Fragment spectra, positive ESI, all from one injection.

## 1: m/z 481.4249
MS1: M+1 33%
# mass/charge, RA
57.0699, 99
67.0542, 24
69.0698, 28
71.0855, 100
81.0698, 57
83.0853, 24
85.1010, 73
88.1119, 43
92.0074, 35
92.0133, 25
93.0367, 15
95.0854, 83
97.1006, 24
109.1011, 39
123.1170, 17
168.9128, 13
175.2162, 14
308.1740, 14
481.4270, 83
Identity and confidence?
Low-mass fragments fit 123.1170 C9H15+, 109.1011 C8H13+, 97.1006 C7H13+, 95.0854 C7H11+, 88.1119 C5H14N+, 85.1010 C6H13+, 83.0853 C6H11+, 81.0698 C6H9+, 71.0855 C5H11+, 69.0698 C5H9+, 67.0542 C5H7+, 57.0699 C4H9+. No formula scored well. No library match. Retention time: 23.8 min. Collision energy 30.

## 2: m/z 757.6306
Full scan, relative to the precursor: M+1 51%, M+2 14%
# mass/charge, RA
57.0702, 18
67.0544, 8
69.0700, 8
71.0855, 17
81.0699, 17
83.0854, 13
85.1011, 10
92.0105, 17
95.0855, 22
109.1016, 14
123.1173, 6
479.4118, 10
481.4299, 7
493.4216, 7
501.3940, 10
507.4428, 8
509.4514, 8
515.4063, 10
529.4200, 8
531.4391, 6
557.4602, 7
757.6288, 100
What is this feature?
Tentative composition C46H86NaO6+. Retention time: 23.9 min. Collision energy 30.
Peaks:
57.0702 C4H9+
67.0544 C5H7+
69.0700 C5H9+
71.0855 C5H11+
81.0699 C6H9+
83.0854 C6H11+
85.1011 C6H13+
95.0855 C7H11+
109.1016 C8H13+
123.1173 C9H15+
493.4216 C29H58NaO4+
509.4514 C30H62NaO4+
515.4063 C31H56NaO4+
529.4200 C32H58NaO4+
531.4391 C34H59O4+
757.6288 C46H86NaO6+ (precursor)

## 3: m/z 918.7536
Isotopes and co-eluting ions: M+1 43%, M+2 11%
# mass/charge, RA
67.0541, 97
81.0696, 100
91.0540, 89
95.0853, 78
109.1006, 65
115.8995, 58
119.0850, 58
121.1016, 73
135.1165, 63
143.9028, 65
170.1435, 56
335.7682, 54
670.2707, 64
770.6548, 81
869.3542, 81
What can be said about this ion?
Tentative composition C59H100NO6+. Retention time: 23.9 min. Collision energy 30.
Peaks:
67.0541 C5H7+
81.0696 C6H9+
91.0540 C7H7+
95.0853 C7H11+
109.1006 C8H13+
119.0850 C9H11+
121.1016 C9H13+
135.1165 C10H15+
770.6548 C53H86O3+•

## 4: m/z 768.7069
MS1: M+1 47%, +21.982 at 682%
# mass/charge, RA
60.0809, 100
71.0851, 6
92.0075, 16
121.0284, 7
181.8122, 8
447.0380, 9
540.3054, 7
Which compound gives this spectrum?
Tentative composition C47H94NO6+. Retention time: 23.9 min. Collision energy 30.
Peaks:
71.0851 C5H11+
121.0284 C7H5O2+

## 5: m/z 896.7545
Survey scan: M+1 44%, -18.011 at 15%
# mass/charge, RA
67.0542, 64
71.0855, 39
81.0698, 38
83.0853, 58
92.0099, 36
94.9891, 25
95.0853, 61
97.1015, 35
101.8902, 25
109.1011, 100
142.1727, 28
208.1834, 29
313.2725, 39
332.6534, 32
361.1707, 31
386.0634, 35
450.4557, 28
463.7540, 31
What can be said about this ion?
Low-mass fragments fit 109.1011 C8H13+, 97.1015 C7H13+, 95.0853 C7H11+, 83.0853 C6H11+, 81.0698 C6H9+, 71.0855 C5H11+, 67.0542 C5H7+. No formula scored well. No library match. Retention time: 23.9 min. Collision energy 30.

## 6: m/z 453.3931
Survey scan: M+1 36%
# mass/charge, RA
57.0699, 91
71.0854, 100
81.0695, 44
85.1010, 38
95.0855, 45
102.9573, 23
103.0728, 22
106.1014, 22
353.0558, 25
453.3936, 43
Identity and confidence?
Tentative composition C28H53O4+. Possibly formed in the source. Retention time: 24.0 min. Collision energy 30.
Peaks:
57.0699 C4H9+
71.0854 C5H11+
81.0695 C6H9+
85.1010 C6H13+
95.0855 C7H11+
453.3936 C28H53O4+ (precursor)

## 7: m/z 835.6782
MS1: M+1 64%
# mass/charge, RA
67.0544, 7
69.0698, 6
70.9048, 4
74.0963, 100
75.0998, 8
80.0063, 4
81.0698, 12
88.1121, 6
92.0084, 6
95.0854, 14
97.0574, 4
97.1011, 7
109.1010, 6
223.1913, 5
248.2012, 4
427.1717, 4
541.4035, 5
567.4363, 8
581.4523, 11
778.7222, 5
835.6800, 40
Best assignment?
The ion is C52H92NaO6+. Another ion of the same compound would help confirm this. Much of the strong signal is not assigned to this ion. Retention time: 24.0 min. Collision energy 30.

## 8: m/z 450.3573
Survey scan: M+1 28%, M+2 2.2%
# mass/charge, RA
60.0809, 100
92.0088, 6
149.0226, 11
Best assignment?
The ion is C27H48NO4+. A better scan would help confirm this. Retention time: 24.0 min. Collision energy 30.
Peaks:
60.0809 C3H10N+
149.0226 C8H5O3+

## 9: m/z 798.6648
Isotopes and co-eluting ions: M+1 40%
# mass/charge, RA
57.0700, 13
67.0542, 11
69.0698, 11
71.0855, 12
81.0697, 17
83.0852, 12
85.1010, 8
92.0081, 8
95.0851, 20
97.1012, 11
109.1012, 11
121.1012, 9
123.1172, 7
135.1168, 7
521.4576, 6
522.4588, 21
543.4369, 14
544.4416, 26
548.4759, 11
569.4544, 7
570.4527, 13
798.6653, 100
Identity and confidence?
The ion is C49H90NaO6+. Class: Glycerolipids. What was isolated is the M+1 isotope of that ion. Retention time: 24.1 min. Collision energy 30.

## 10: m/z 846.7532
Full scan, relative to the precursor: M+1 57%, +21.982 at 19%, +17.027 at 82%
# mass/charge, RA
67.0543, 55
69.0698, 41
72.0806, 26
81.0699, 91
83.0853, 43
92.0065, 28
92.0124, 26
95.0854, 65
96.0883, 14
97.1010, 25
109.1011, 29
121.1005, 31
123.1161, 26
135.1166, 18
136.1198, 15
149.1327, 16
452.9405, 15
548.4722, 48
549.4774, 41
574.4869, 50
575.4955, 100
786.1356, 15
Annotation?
Tentative composition C53H100NO6+. Retention time: 24.2 min. Collision energy 30.
Peaks:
67.0543 C5H7+
69.0698 C5H9+
81.0699 C6H9+
83.0853 C6H11+
95.0854 C7H11+
97.1010 C7H13+
109.1011 C8H13+
121.1005 C9H13+
123.1161 C9H15+
135.1166 C10H15+
149.1327 C11H17+

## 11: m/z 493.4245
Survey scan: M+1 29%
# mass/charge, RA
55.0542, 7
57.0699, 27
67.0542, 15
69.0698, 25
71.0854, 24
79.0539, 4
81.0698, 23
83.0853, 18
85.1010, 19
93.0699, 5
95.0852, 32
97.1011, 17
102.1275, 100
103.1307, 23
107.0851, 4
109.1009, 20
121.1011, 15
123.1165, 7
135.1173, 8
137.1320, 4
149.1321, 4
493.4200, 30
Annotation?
The ion is C31H57O4+. Possibly formed in the source. Retention time: 24.2 min. Collision energy 30.
Peaks:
55.0542 C4H7+
57.0699 C4H9+
67.0542 C5H7+
69.0698 C5H9+
71.0854 C5H11+
79.0539 C6H7+
81.0698 C6H9+
83.0853 C6H11+
85.1010 C6H13+
93.0699 C7H9+
95.0852 C7H11+
97.1011 C7H13+
107.0851 C8H11+
109.1009 C8H13+
121.1011 C9H13+
123.1165 C9H15+
135.1173 C10H15+
137.1320 C10H17+
149.1321 C11H17+
493.4200 C31H57O4+ (precursor)

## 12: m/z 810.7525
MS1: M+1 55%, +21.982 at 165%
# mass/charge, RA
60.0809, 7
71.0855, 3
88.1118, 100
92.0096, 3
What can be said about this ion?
Tentative composition C50H100NO6+. Retention time: 24.2 min. Collision energy 30.

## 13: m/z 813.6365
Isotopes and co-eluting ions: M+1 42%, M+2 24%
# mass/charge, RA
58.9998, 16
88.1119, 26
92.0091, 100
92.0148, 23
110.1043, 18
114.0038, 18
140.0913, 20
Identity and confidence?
The ion is C49H90KO6+. Another ion of the same compound would help confirm this. Retention time: 24.3 min. Collision energy 30.

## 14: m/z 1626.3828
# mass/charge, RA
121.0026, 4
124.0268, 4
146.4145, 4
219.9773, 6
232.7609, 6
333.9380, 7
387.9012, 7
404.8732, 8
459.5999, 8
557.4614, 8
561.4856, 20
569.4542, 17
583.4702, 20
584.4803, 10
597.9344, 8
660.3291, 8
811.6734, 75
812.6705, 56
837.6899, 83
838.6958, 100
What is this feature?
Tentative composition C104H185O12+. Another ion of the same compound would help confirm this. Much of the strong signal is not assigned to this ion. Retention time: 24.4 min. Collision energy 30.

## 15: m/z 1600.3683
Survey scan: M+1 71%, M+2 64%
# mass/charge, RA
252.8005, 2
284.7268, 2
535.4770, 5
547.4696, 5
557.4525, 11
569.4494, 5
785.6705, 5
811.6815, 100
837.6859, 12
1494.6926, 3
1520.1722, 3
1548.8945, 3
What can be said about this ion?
The ion is C100H184NaO12+. Another ion of the same compound would help confirm this. Much of the strong signal is not assigned to this ion. Retention time: 24.4 min. Collision energy 30.

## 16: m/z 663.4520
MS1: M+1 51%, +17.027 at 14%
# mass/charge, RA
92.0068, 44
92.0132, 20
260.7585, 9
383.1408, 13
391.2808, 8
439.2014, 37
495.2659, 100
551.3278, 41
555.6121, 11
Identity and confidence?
[M+H]+ of C42H63O4P; probably Tris(2,4-di-tert-butylphenyl)phosphate, CC(C)(C)c1ccc(OP(=O)(Oc2ccc(C(C)(C)C)cc2C(C)(C)C)Oc2ccc(C(C)(C)C)cc2C(C)(C)C)c(C(C)(C)C)c1 or a near isomer. Class: Organic phosphoric acids and derivatives. Retention time: 24.5 min. Collision energy 30.
Peaks:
383.1408 C22H24O4P+
439.2014 C26H32O4P+
495.2659 C30H40O4P+
551.3278 C34H48O4P+
Possible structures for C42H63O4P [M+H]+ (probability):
Tris(2,4-di-tert-butylphenyl)phosphate, CC(C)(C)c1ccc(OP(=O)(Oc2ccc(C(C)(C)C)cc2C(C)(C)C)Oc2ccc(C(C)(C)C)cc2C(C)(C)C)c(C(C)(C)C)c1 0.41
tris(3,5-ditert-butylphenyl) phosphate, CC(C)(C)c1cc(OP(=O)(Oc2cc(C(C)(C)C)cc(C(C)(C)C)c2)Oc2cc(C(C)(C)C)cc(C(C)(C)C)c2)cc(C(C)(C)C)c1 0.03
something else 0.56

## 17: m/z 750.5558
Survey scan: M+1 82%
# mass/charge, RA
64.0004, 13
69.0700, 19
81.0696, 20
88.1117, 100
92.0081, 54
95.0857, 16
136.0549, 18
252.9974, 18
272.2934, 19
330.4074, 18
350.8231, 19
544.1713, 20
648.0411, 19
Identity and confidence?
Low-mass fragments fit 95.0857 C7H11+, 88.1117 C5H14N+, 81.0696 C6H9+, 69.0700 C5H9+. No formula scored well. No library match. Retention time: 24.5 min. Collision energy 30.

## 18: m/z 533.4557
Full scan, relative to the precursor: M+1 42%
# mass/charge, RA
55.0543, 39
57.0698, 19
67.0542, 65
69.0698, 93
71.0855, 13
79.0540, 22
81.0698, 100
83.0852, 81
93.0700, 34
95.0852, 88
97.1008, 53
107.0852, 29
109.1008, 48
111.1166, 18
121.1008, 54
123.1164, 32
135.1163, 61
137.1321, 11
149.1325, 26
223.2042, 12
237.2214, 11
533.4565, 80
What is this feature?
Tentative composition C34H61O4+. Retention time: 24.5 min. Collision energy 30.
Peaks:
55.0543 C4H7+
57.0698 C4H9+
67.0542 C5H7+
69.0698 C5H9+
71.0855 C5H11+
79.0540 C6H7+
81.0698 C6H9+
83.0852 C6H11+
93.0700 C7H9+
95.0852 C7H11+
97.1008 C7H13+
107.0852 C8H11+
109.1008 C8H13+
111.1166 C8H15+
121.1008 C9H13+
123.1164 C9H15+
135.1163 C10H15+
137.1321 C10H17+
149.1325 C11H17+
223.2042 C15H27O+
237.2214 C16H29O+
533.4565 C34H61O4+ (precursor)

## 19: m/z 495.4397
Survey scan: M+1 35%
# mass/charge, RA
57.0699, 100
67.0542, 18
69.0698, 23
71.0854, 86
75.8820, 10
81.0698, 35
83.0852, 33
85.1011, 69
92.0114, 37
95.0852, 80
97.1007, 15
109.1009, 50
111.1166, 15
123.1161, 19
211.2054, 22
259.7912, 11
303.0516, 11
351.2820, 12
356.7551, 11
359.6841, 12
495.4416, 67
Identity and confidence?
Tentative composition C31H59O4+. Retention time: 24.5 min. Collision energy 30.
Peaks:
57.0699 C4H9+
67.0542 C5H7+
69.0698 C5H9+
71.0854 C5H11+
81.0698 C6H9+
83.0852 C6H11+
85.1011 C6H13+
95.0852 C7H11+
97.1007 C7H13+
109.1009 C8H13+
111.1166 C8H15+
123.1161 C9H15+
211.2054 C14H27O+
495.4416 C31H59O4+ (precursor)

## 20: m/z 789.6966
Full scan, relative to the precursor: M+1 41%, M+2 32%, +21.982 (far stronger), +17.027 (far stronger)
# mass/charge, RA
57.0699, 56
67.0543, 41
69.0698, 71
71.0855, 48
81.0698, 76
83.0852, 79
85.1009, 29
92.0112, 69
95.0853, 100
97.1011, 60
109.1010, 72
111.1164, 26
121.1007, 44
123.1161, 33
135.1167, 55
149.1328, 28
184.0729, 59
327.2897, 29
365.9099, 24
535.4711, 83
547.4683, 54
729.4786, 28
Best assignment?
Low-mass fragments fit 135.1167 C10H15+, 123.1161 C9H15+, 121.1007 C9H13+, 111.1164 C8H15+, 109.1010 C8H13+, 97.1011 C7H13+, 95.0853 C7H11+, 85.1009 C6H13+, 83.0852 C6H11+, 81.0698 C6H9+, 71.0855 C5H11+, 69.0698 C5H9+, 67.0543 C5H7+, 57.0699 C4H9+. No formula scored well. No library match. Retention time: 24.5 min. Collision energy 30.

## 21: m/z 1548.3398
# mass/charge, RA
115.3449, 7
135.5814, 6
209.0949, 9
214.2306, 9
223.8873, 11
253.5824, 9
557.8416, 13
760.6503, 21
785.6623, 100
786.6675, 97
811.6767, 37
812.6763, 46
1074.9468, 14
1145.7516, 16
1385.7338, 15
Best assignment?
Tentative composition C96H180NaO12+. Another ion of the same compound would help confirm this. Much of the strong signal is not assigned to this ion. Retention time: 24.5 min. Collision energy 30.

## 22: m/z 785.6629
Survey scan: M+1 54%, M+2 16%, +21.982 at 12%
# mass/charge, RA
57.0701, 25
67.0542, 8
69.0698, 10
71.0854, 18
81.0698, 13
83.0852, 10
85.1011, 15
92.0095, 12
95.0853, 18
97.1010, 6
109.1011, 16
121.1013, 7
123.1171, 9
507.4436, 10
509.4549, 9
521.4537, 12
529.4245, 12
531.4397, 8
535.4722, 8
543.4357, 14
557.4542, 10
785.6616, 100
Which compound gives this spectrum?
C48H90NaO6+; most likely C48H90O6 as [M+Na]+. No structure assigned. Class: Glycerolipids. Retention time: 24.6 min. Collision energy 30.
Peaks:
57.0701 C4H9+
67.0542 C5H7+
69.0698 C5H9+
71.0854 C5H11+
81.0698 C6H9+
83.0852 C6H11+
85.1011 C6H13+
95.0853 C7H11+
97.1010 C7H13+
109.1011 C8H13+
121.1013 C9H13+
123.1171 C9H15+
509.4549 C32H61O4+
531.4397 C34H59O4+
535.4722 C34H63O4+
543.4357 C33H60NaO4+
557.4542 C34H62NaO4+
785.6616 C48H90NaO6+ (precursor)

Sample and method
Organism: Mus musculus
Instrument: Thermo Q Exactive Orbitrap
Sample metadata: genotype: wild type; dose: 100 uM; material: differentiated adipocytes (cultured cells); treatment: odd-chain fatty acid mix (FA 15:0, FA 17:0); time: 96 h; strain: 3T3-L1
Dataset: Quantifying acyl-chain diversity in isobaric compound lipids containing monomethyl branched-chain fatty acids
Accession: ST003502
